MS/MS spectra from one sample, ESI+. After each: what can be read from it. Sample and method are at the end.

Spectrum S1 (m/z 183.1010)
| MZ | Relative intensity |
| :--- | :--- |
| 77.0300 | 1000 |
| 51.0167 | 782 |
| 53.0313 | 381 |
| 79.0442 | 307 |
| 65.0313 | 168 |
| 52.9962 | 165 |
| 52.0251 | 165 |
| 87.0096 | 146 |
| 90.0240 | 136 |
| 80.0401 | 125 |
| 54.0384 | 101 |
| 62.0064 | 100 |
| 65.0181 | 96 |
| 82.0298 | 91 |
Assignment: The ion is C10H15O3+. This scan alone may not settle the call. Some main peaks are unassigned, so the spectrum may be mixed. RT 94 s.

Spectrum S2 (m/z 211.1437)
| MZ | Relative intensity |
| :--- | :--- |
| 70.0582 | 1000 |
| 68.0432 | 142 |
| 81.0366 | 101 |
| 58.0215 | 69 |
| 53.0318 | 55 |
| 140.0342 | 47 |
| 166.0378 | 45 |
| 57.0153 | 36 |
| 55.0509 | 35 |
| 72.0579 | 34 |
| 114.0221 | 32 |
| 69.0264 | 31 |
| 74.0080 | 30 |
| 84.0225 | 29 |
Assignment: The ion is C11H19N2O2+. This scan alone may not settle the call. Some main peaks are unassigned, so the spectrum may be mixed. RT 66 s.

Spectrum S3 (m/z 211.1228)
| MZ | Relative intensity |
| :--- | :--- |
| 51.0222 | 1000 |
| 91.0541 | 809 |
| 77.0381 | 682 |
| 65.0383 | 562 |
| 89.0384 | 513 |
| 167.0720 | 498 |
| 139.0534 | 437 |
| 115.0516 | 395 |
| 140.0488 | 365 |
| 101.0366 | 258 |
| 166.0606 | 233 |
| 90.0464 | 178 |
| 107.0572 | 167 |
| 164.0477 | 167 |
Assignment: Ion C14H15N2+, likely [M+H]+ of C14H14N2; structure open. RT 110 s.
Chance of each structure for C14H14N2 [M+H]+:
- N,N-diphenylaziridin-1-amine, c1ccc(N(c2ccccc2)N2CC2)cc1, p=0.07
- 2-ethenyl-1,1-diphenylhydrazine, C=CNN(c1ccccc1)c1ccccc1, p=0.05
- not listed, p=0.88
Peak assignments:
- m/z 140.0488 C10H6N+ (loss of C4H9N)
- m/z 139.0534 C11H7+ (loss of C3H8N2)
- m/z 91.0541 C7H7+ (loss of C7H8N2)
- m/z 89.0384 C7H5+ (loss of C7H10N2)
- m/z 77.0381 C6H5+ (loss of C8H10N2)
- m/z 65.0383 C5H5+ (loss of C9H10N2)
- m/z 51.0222 C4H3+ (loss of C10H12N2)

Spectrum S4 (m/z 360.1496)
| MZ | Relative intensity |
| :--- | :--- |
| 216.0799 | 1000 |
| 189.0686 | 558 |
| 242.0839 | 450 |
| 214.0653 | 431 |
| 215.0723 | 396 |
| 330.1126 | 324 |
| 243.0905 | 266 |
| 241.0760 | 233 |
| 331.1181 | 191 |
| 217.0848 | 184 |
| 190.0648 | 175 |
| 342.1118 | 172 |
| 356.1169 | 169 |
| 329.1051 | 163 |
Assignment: No annotation. RT 106 s.

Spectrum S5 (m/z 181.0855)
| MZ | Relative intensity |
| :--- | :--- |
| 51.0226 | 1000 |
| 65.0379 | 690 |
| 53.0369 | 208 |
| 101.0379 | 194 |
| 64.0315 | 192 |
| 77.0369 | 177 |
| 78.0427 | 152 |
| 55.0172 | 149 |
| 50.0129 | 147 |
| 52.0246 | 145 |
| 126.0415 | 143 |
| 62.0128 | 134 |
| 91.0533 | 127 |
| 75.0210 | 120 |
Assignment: Ion C10H13O3+, likely [M+H]+ of C10H12O3; structure open. RT 89 s.
Peak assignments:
- m/z 101.0379 C8H5+ (loss of C2H8O3)
- m/z 91.0533 C7H7+ (loss of C3H6O3)
- m/z 77.0369 C6H5+ (loss of C4H8O3)
- m/z 65.0379 C5H5+ (loss of C5H8O3)
- m/z 55.0172 C3H3O+ (loss of C7H10O2)
- m/z 53.0369 C4H5+ (loss of C6H8O3)
- m/z 51.0226 C4H3+ (loss of C6H10O3)

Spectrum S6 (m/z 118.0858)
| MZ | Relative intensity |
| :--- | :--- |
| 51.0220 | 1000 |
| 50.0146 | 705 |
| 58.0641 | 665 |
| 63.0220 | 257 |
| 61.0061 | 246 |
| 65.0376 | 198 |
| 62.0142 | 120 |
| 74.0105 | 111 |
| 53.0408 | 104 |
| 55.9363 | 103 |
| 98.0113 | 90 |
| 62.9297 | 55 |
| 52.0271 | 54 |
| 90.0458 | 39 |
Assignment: Best ion formula, uncertain: C5H12NO2+. Class: Carboxylic acids and derivatives. RT 80 s.
Peak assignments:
- m/z 65.0376 C5H5+ (loss of 2 H2O + NH3)
- m/z 58.0641 C3H8N+ (loss of C2H4O2)
- m/z 51.0220 C4H3+ (loss of CH9NO2)

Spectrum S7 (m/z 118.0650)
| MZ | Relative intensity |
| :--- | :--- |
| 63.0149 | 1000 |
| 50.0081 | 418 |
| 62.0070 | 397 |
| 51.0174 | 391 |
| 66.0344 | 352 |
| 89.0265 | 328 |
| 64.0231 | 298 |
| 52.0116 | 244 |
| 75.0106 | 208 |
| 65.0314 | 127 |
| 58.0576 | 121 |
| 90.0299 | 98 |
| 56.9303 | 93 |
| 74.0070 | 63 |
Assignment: Best ion formula, uncertain: C8H8N+. Some main peaks are unassigned, so the spectrum may be mixed. RT 86 s.

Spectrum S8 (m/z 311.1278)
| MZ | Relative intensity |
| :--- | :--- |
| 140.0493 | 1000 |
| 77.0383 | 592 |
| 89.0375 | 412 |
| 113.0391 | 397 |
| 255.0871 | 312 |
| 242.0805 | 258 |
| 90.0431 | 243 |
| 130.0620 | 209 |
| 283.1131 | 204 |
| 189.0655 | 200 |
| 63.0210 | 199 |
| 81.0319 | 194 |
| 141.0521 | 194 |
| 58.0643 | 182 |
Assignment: Fragments with one fitting formula: 58.0643 C3H8N+. RT 82 s.

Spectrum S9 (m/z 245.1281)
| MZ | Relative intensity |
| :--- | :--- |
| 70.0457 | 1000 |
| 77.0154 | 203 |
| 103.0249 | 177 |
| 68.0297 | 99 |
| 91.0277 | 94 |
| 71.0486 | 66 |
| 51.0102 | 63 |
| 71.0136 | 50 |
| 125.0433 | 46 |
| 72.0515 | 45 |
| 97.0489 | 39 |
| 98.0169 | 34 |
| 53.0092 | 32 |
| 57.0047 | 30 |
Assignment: Best ion formula, uncertain: C14H17N2O2+. This scan alone may not settle the call. Some main peaks are unassigned, so the spectrum may be mixed. RT 76 s.

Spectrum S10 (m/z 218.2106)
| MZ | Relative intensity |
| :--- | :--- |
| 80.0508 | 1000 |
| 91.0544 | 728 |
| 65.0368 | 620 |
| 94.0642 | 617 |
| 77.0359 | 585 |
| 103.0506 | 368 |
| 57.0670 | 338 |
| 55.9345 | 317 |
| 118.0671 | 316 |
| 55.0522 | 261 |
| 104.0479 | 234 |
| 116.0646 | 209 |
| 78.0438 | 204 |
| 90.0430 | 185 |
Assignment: Best ion formula, uncertain: C12H28NO2+. This scan alone may not settle the call. Some main peaks are unassigned, so the spectrum may be mixed. RT 80 s.

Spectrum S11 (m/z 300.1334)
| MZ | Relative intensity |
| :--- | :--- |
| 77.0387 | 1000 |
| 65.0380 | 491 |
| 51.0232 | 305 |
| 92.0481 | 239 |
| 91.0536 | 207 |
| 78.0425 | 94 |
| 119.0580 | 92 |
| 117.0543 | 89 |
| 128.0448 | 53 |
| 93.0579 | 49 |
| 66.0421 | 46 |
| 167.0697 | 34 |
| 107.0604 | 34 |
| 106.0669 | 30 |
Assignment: Ion C16H18N3O3+, likely [M+H]+ of C16H17N3O3; structure open. RT 54 s.
Peak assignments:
- m/z 128.0448 C4H6N3O2+ (loss of C12H12O)
- m/z 117.0543 C5H9O3+ (loss of C11H9N3)
- m/z 92.0481 C6H6N+
- m/z 91.0536 C7H7+
- m/z 77.0387 C6H5+
- m/z 65.0380 C5H5+
- m/z 51.0232 C4H3+

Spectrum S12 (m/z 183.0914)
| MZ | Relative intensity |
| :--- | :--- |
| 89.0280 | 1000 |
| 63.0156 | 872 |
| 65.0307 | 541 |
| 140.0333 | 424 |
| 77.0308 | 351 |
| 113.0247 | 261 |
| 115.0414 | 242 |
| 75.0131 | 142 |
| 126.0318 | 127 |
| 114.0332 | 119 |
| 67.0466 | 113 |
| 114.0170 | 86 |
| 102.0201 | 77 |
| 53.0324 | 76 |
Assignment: Best ion formula, uncertain: C12H11N2+. This scan alone may not settle the call. Some main peaks are unassigned, so the spectrum may be mixed. RT 67 s.

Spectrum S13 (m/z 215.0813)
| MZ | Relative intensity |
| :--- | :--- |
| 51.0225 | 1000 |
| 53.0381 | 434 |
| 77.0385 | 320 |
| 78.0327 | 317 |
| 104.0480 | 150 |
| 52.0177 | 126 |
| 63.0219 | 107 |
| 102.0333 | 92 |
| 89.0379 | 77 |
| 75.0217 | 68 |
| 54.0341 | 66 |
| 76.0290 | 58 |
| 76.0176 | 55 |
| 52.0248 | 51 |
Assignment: Best ion formula, uncertain: C12H11N2O2+. RT 100 s.
Peak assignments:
- m/z 104.0480 C7H6N+ (loss of C5H5NO2)
- m/z 102.0333 C7H4N+ (loss of C5H7NO2)
- m/z 89.0379 C7H5+ (loss of C5H6N2O2)
- m/z 78.0327 C5H4N+ (loss of C7H7NO2)
- m/z 77.0385 C6H5+ (loss of C6H6N2O2)
- m/z 63.0219 C5H3+ (loss of C7H8N2O2)
- m/z 54.0341 C3H4N+ (loss of C9H7NO2)
- m/z 53.0381 C4H5+ (loss of C8H6N2O2)
- m/z 52.0177 C3H2N+ (loss of C9H9NO2)
- m/z 51.0225 C4H3+ (loss of C8H8N2O2)

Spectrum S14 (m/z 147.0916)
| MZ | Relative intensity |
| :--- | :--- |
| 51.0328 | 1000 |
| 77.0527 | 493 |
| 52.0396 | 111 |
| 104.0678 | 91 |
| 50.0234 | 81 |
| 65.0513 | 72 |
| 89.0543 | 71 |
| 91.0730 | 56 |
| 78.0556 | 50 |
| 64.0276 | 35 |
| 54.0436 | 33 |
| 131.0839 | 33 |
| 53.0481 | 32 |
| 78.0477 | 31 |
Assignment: The ion is C9H11N2+. This scan alone may not settle the call. Some main peaks are unassigned, so the spectrum may be mixed. RT 61 s.

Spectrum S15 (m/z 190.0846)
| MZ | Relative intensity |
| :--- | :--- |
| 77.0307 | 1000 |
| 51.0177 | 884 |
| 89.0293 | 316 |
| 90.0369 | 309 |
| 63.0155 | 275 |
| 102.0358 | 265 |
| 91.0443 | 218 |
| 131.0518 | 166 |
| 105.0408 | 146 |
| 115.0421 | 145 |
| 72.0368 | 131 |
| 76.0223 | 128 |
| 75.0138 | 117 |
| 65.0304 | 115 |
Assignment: Best ion formula, uncertain: C11H12NO2+. This scan alone may not settle the call. Some main peaks are unassigned, so the spectrum may be mixed. RT 94 s.

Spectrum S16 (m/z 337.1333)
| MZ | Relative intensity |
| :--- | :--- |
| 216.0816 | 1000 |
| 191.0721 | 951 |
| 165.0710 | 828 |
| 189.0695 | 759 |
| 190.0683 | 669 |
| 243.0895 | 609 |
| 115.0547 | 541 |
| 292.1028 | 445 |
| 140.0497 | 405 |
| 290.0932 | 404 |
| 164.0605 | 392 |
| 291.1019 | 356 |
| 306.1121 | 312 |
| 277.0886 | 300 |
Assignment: Fragments with one fitting formula: 115.0547 C9H7+. Ranked ion formulas (unconfirmed): C23H17N2O+, score 0.19. RT 98 s.

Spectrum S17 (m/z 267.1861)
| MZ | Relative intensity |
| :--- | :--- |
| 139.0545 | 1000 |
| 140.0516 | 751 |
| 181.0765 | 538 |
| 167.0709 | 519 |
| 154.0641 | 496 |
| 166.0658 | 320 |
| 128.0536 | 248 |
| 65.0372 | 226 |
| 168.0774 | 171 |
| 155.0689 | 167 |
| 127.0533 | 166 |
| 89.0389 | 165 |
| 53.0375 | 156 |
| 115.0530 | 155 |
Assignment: Likely calcium adduct ion: CaC14H29NO+. RT 102 s.

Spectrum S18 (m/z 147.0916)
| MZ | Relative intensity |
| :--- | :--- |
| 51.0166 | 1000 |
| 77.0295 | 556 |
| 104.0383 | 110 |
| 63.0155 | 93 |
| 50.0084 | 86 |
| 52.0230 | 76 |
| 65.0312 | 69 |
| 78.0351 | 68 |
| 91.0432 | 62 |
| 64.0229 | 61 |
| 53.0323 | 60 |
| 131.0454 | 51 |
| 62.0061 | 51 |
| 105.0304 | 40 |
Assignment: Best ion formula, uncertain: C9H11N2+. Some main peaks are unassigned, so the spectrum may be mixed. RT 83 s.

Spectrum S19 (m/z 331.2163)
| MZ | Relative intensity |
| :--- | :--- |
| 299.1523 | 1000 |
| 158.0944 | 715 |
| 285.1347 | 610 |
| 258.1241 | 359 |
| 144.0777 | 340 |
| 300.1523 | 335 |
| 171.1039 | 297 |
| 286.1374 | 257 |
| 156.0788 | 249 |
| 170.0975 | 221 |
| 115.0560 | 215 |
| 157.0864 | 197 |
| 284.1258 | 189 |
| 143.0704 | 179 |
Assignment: Best ion formula, uncertain: C23H27N2+. This scan alone may not settle the call. Some main peaks are unassigned, so the spectrum may be mixed. RT 104 s.

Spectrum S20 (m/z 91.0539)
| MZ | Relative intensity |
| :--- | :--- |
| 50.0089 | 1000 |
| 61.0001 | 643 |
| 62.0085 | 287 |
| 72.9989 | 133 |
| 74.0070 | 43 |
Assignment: Best ion formula, uncertain: C7H7+. This scan alone may not settle the call. Some main peaks are unassigned, so the spectrum may be mixed. RT 86 s.

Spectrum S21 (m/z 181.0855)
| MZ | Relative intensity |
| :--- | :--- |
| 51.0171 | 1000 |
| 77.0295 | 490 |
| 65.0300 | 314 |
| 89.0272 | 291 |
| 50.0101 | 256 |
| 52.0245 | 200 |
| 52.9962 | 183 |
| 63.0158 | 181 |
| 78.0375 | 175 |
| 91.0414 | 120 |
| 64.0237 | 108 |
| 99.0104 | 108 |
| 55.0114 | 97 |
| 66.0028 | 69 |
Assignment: Best ion formula, uncertain: C10H13O3+. Some main peaks are unassigned, so the spectrum may be mixed. RT 63 s.

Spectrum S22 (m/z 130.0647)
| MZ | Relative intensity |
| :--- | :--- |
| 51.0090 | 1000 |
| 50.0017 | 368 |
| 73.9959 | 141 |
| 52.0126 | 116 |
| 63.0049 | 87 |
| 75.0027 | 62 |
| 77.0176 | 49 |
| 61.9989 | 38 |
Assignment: Likely Quinoline, c1ccc2ncccc2c1 (C9H7N, [M+H]+). RT 77 s.
Chance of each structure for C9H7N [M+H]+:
- Quinoline, c1ccc2ncccc2c1, p=0.74
- Isoquinoline, c1ccc2cnccc2c1, p=0.06
- not listed, p=0.20
Peak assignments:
- m/z 50.0017 C3N+ (loss of C6H8)

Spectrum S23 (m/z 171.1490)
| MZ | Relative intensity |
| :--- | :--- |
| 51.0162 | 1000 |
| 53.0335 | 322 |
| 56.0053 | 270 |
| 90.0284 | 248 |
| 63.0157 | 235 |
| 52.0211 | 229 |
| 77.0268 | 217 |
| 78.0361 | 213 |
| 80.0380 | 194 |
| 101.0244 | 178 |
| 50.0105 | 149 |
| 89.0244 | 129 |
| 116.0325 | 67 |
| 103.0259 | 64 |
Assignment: Best ion formula, uncertain: C9H19N2O+. This scan alone may not settle the call. Some main peaks are unassigned, so the spectrum may be mixed. RT 93 s.

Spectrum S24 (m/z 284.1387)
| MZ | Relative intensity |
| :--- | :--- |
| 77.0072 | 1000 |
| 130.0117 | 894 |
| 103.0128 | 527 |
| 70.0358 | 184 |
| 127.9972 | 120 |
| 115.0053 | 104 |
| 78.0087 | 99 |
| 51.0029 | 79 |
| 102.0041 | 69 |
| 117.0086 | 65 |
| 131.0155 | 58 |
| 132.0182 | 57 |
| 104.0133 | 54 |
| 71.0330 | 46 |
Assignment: The ion is C16H18N3O2+. This scan alone may not settle the call. Some main peaks are unassigned, so the spectrum may be mixed. RT 78 s.

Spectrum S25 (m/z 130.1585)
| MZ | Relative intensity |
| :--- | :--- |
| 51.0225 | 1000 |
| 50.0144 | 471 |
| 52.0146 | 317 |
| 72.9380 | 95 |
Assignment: The ion is C8H20N+. RT 58 s.

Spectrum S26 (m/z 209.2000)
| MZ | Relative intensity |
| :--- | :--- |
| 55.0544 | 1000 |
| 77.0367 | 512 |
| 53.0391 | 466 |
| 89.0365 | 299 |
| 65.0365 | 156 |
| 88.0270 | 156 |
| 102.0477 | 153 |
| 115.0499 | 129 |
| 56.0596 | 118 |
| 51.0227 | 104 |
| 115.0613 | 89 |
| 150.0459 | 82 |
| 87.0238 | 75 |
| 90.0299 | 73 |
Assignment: The ion is C13H25N2+. This scan alone may not settle the call. RT 91 s.
Chance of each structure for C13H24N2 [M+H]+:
- N,N'-dicyclohexylmethanimidamide, C(=NC1CCCCC1)NC1CCCCC1, p=0.13
- not listed, p=0.87
Peak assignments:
- m/z 77.0367 C6H5+ (loss of C7H20N2)
- m/z 55.0544 C4H7+ (loss of C9H18N2)
- m/z 53.0391 C4H5+ (loss of C9H20N2)
- m/z 51.0227 C4H3+ (loss of C9H22N2)

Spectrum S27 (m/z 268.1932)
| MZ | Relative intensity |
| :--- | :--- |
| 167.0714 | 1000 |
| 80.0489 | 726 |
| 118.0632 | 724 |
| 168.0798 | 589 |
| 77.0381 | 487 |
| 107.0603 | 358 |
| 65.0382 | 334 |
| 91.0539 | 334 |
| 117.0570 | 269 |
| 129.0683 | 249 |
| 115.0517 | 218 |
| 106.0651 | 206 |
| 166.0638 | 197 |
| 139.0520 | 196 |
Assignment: Fragments with one fitting formula: 106.0651 C7H8N+. RT 111 s.

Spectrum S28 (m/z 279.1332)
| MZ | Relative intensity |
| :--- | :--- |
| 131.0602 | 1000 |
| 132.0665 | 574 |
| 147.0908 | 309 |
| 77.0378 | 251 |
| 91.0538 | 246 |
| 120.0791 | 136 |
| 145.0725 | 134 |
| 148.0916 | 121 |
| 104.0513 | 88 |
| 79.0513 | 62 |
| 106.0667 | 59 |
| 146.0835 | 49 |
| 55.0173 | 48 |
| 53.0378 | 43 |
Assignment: Likely alpha-ribazole, Cc1cc2ncn(C3OC(CO)C(O)C3O)c2cc1C (C14H18N2O4, [M+H]+). Class: Nucleoside and nucleotide analogues. RT 54 s.
Chance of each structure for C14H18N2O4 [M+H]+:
- alpha-ribazole, Cc1cc2ncn(C3OC(CO)C(O)C3O)c2cc1C, p=0.77
- 2-(5,6-dimethylbenzimidazol-1-yl)oxane-3,4,5-triol, Cc1cc2ncn(C3OCC(O)C(O)C3O)c2cc1C, p=0.04
- not listed, p=0.19
Peak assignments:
- m/z 147.0908 C9H11N2+ (piece *n1cnc2cc(C)c(C)cc21)
- m/z 132.0665 C5H10NO3+ (loss of C9H9NO)
- m/z 131.0602 C8H7N2+ (loss of C6H12O4)
- m/z 120.0791 C8H10N+ (loss of C6H9NO4)
- m/z 91.0538 C7H7+ (loss of C7H12N2O4)
- m/z 77.0378 C6H5+ phenyl
- m/z 55.0173 C3H3O+
- m/z 53.0378 C4H5+

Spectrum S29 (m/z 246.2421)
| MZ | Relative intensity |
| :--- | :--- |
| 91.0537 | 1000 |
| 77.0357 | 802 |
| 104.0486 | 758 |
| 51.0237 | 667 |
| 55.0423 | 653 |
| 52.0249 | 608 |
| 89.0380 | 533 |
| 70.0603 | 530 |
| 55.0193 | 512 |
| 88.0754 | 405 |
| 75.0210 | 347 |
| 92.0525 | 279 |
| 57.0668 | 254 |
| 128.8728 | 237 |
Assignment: Best ion formula, uncertain: C14H32NO2+. This scan alone may not settle the call. RT 99 s.

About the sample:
Sample origin: Antarctic bacteria
MS platform: Agilent QTOF
Medium: CGA
Treatment: lipopolysaccharide (LPS)
Study: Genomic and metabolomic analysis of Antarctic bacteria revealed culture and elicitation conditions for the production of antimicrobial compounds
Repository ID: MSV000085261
